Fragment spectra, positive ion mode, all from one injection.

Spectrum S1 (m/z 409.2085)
(55.055 9) = C4H7+
(70.066 48) = C4H8N+
(72.082 74) = C4H10N+
(84.045 12) = C4H6NO+
(84.081 47) = C5H10N+
(86.097 100) = C5H12N+
(87.056 8) = C3H7N2O+
(98.024 8) = C4H4NO2+
(120.081 60) = C8H10N+
(129.103 15) = C6H13N2O+
(136.076 20) = C8H10NO+
(138.091 10) = C8H12NO+
(141.102 12) = C7H13N2O+
(155.118 21) = C8H15N2O+
(163.087 8) = C9H11N2O+
(177.103 21) = C10H13N2O+
(183.113 17) = C9H15N2O2+
(200.139 79) = C9H18N3O2+
(205.097 22) = C11H13N2O2+
(205.118 12) = C8H17N2O4+
(228.134 27) = C10H18N3O3+
(262.110 11) = C17H14N2O+•
-> Best ion formula, uncertain: C19H29N4O6+. Confidence 0.61. Energy setting: 27.5.

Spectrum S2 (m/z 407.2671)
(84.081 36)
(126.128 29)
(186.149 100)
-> Small ions: 126.128 C8H16N+, 84.081 C5H10N+. Possible markers: 84.081 (lysine or pipecolate immonium). No formula scored well. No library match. Energy setting: 27.5.

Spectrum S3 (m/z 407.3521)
(55.055 4) = C4H7+
(57.071 7) = C4H9+
(65.040 3)
(67.055 25) = C5H7+
(69.071 6) = C5H9+
(71.086 7) = C5H11+
(81.070 4) = C6H9+
(83.086 5) = C6H11+
(95.050 12) = C6H7O+
(95.086 6) = C7H11+
(97.102 4) = C7H13+
(99.045 9) = C5H7O2+
(113.060 4)
(123.044 13) = C7H7O2+
(125.060 9) = C7H9O2+
(139.075 5) = C8H11O2+
(141.055 100) = C7H9O3+
(347.331 3)
(389.343 7) = C26H45O2+ (H2O lost)
(407.352 61) = C26H47O3+ (precursor)
-> Likely formula C26H46O3 ([M+H]+, ion C26H47O3+). Confidence 0.83. Energy setting: 27.5.
Possible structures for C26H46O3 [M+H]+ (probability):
2-heptadecyl-4-hydroxy-2,3,4,6,7,8-hexahydrochromen-5-one, CCCCCCCCCCCCCCCCCC1CC(O)C2=C(CCCC2=O)O1 (0.11)
CC(C)CCCC(C)CCCC(C)CCCC1(C)CCC2=C(CCC(O)C2=O)O1 (in silico) (0.07)
3-henicos-1-enyloxane-2,6-dione, CCCCCCCCCCCCCCCCCCCC=CC1CCC(=O)OC1=O (0.03)
not listed (0.79)

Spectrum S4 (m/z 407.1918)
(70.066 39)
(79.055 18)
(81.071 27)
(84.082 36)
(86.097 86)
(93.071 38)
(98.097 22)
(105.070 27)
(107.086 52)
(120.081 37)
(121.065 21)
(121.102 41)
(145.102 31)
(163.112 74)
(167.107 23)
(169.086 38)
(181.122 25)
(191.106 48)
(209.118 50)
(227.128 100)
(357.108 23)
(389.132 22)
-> Precursor loses C6H12O6 to 227.128. Small ions: 163.112 C11H15O+, 145.102 C11H13+, 121.102 C9H13+, 121.065 C8H9O+, 120.081 C8H10N+, 107.086 C8H11+, 105.070 C8H9+, 98.097 C6H12N+, 93.071 C7H9+, 86.097 C5H12N+, 84.082 C5H10N+, 81.071 C6H9+. Possible markers: 120.081 (phenylalanine immonium), 86.097 (leucine or isoleucine immonium), 84.082 (lysine or pipecolate immonium). No formula scored well. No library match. Energy setting: 27.5.

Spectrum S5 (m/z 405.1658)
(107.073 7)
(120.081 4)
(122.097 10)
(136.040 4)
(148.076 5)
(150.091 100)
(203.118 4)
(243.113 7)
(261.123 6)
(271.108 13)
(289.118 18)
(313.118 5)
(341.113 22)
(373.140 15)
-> Precursor loses CH4O to 373.140. Formula candidates: C20H25N2O7+ (score 0.85, explains 91%). If right, neutral C20H24N2O7, [M+H]+. Under C20H25N2O7+: peaks explained: 373.140 C19H21N2O6+, 341.113 C18H17N2O5+, 289.118 C15H17N2O4+, 271.108 C15H15N2O3+, 261.123 C14H17N2O3+, 243.113 C14H15N2O2+, 203.118 C12H15N2O+, 150.091 C9H12NO+, 148.076 C9H10NO+, 122.097 C8H12N+. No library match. Energy setting: 27.5.

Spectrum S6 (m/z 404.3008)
(55.055 42) = C4H7+
(57.034 20) = C3H5O+
(67.055 75) = C5H7+
(69.071 30) = C5H9+
(71.086 29) = C5H11+
(79.055 46) = C6H7+
(81.071 85) = C6H9+
(91.055 42) = C7H7+
(93.070 64) = C7H9+
(95.086 31) = C7H11+
(99.081 30) = C6H11O+
(105.070 33) = C8H9+
(107.086 35) = C8H11+
(109.101 20) = C8H13+
(117.070 20) = C9H9+
(149.133 22) = C11H17+
(151.112 19) = C10H15O+
(159.117 23) = C12H15+
(177.128 21) = C12H17O+
(269.175 100)
(277.216 20) = C18H29O2+
(351.253 40) = C21H35O4+ (2 H2O + NH3 lost)
-> Likely formula C21H38O6 ([M+NH4]+, ion C21H42NO6+). Confidence 0.96. Energy setting: 27.5.

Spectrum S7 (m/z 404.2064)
(55.055 3) = C4H7+
(67.055 5) = C5H7+
(79.055 4) = C6H7+
(81.071 5) = C6H9+
(91.055 5) = C7H7+
(93.070 3) = C7H9+
(95.086 3) = C7H11+
(105.070 6) = C8H9+
(108.045 5) = C6H6NO+
(117.070 3) = C9H9+
(119.086 3) = C9H11+
(129.070 3) = C10H9+
(131.085 4) = C10H11+
(134.060 4) = C8H8NO+
(160.075 5) = C10H10NO+
(172.076 4) = C11H10NO+
(204.066 16) = C11H10NO3+
(222.076 12) = C11H12NO4+
(368.186 3) = C22H26NO4+ (2 H2O lost)
(374.096 3)
(386.196 23)
(404.207 100) = C22H30NO6+ (precursor)
-> Likely formula C22H29NO6 ([M+H]+, ion C22H30NO6+). Confidence 0.84. Energy setting: 27.5.
Possible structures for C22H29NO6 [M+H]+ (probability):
CCC(C)C=CC=CC=CC(=O)c1c(O)c(C2(O)CCC(O)CC2)cn(O)c1=O (0.16)
not listed (0.84)

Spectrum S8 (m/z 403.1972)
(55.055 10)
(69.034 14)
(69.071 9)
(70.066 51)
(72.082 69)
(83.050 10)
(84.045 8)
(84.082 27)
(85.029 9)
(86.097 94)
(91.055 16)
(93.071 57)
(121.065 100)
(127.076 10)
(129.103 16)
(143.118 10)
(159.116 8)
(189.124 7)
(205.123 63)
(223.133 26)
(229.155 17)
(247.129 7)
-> Precursor loses C6H12O6 to 223.133. Small ions: 143.118 C7H15N2O+, 129.103 C6H13N2O+, 127.076 C7H11O2+, 121.065 C8H9O+, 93.071 C7H9+, 91.055 C7H7+, 86.097 C5H12N+, 85.029 C4H5O2+, 84.082 C5H10N+, 84.045 C4H6NO+, 83.050 C5H7O+. Possible markers: 91.055 (benzyl or tropylium), 86.097 (leucine or isoleucine immonium), 84.082 (lysine or pipecolate immonium). No formula scored well. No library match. Energy setting: 27.5.

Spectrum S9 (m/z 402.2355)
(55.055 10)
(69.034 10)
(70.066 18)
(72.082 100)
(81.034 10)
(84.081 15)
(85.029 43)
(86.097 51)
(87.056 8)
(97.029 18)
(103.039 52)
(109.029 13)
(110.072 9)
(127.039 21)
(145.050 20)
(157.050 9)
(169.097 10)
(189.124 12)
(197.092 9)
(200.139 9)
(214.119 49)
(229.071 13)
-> Small ions: 127.039 C6H7O3+, 110.072 C5H8N3+, 109.029 C6H5O2+, 103.039 C4H7O3+, 97.029 C5H5O2+, 87.056 C3H7N2O+, 86.097 C5H12N+, 85.029 C4H5O2+, 84.081 C5H10N+, 81.034 C5H5O+. Possible markers: 86.097 (leucine or isoleucine immonium), 84.081 (lysine or pipecolate immonium). No formula scored well. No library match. Energy setting: 27.5.

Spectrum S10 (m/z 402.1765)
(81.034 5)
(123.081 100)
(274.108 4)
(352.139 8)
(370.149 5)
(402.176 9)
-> Formula candidates: C18H28NO9+ (score 0.72, explains 74%). If right, neutral C18H24O9, [M+NH4]+. Under C18H28NO9+: fragment formulas: 352.139 C17H22NO7+, 123.081 C8H11O+, 81.034 C5H5O+. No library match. Energy setting: 27.5.

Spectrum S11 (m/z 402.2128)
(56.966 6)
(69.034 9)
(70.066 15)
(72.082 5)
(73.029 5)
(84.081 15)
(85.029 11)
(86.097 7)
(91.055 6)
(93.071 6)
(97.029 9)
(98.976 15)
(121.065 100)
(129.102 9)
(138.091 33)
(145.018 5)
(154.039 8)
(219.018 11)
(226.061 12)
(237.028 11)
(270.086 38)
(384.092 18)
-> Small ions: 138.091 C8H12NO+, 129.102 C6H13N2O+, 121.065 C8H9O+, 97.029 C5H5O2+, 93.071 C7H9+, 91.055 C7H7+, 86.097 C5H12N+, 85.029 C4H5O2+, 84.081 C5H10N+, 73.029 C3H5O2+. Possible markers: 84.081 (lysine or pipecolate immonium). No formula scored well. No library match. Energy setting: 27.5.

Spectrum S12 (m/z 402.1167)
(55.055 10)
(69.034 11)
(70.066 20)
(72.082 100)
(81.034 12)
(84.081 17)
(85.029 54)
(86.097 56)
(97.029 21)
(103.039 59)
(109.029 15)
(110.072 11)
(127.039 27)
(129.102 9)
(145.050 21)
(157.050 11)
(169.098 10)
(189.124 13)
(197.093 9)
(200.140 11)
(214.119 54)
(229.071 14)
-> Small ions: 169.098 C8H13N2O2+, 157.050 C7H9O4+, 129.102 C6H13N2O+, 127.039 C6H7O3+, 110.072 C5H8N3+, 109.029 C6H5O2+, 103.039 C4H7O3+, 97.029 C5H5O2+, 86.097 C5H12N+, 85.029 C4H5O2+, 84.081 C5H10N+, 81.034 C5H5O+. Possible markers: 86.097 (leucine or isoleucine immonium), 84.081 (lysine or pipecolate immonium). No formula scored well. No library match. Energy setting: 27.5.

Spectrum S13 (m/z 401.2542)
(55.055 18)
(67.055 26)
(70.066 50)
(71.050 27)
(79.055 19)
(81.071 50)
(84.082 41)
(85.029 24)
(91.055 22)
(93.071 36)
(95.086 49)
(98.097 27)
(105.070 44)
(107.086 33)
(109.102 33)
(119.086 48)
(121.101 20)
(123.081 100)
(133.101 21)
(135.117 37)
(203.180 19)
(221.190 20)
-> Small ions: 135.117 C10H15+, 133.101 C10H13+, 123.081 C8H11O+, 121.101 C9H13+, 119.086 C9H11+, 109.102 C8H13+, 107.086 C8H11+, 105.070 C8H9+, 98.097 C6H12N+, 95.086 C7H11+, 93.071 C7H9+, 91.055 C7H7+, 85.029 C4H5O2+, 84.082 C5H10N+. Possible markers: 91.055 (benzyl or tropylium), 84.082 (lysine or pipecolate immonium). No formula scored well. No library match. Energy setting: 27.5.

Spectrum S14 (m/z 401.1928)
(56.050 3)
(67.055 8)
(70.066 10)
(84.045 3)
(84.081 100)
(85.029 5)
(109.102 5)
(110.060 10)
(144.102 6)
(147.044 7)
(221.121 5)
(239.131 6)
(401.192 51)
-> Small ions: 144.102 C7H14NO2+, 110.060 C6H8NO+, 85.029 C4H5O2+, 84.081 C5H10N+. Possible markers: 84.081 (lysine or pipecolate immonium). Formula candidates: C18H29N2O8+ (score 0.08, explains 75%). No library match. Energy setting: 27.5.

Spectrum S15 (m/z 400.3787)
(55.055 8) = C4H7+
(57.071 2) = C4H9+
(58.066 1) = C3H8N+
(67.055 1) = C5H7+
(69.071 7) = C5H9+
(70.066 12) = C4H8N+
(81.071 2) = C6H9+
(83.086 4) = C6H11+
(86.097 1)
(88.076 24) = C4H10NO+
(97.101 1)
(102.092 10) = C5H12NO+
(132.102 1)
(338.342 32) = C22H44NO+ (C2H6O2 lost)
(382.369 2) = C24H48NO2+ (H2O lost)
(400.379 100) = C24H50NO3+ (precursor)
-> Likely formula C24H49NO3 ([M+H]+, ion C24H50NO3+). Class: Organonitrogen compounds. Confidence 0.73. Energy setting: 27.5.
Possible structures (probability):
CCCCCCCCC=CCCCCCCCCN(CCO)CCOCCO as [M+H]+ (0.34)
tris(2-hydroxyethyl)-[(Z)-octadec-9-enyl]azanium, CCCCCCCCC=CCCCCCCCC[N+](CCO)(CCO)CCO as [M]+ (0.04)
not listed (0.62)

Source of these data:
Source given for the study: Sedum alfredii
Acquired on: Q Exactive
Data set: Reference metabolome of Sedum alfredii, several tissues, redundant spectra removed
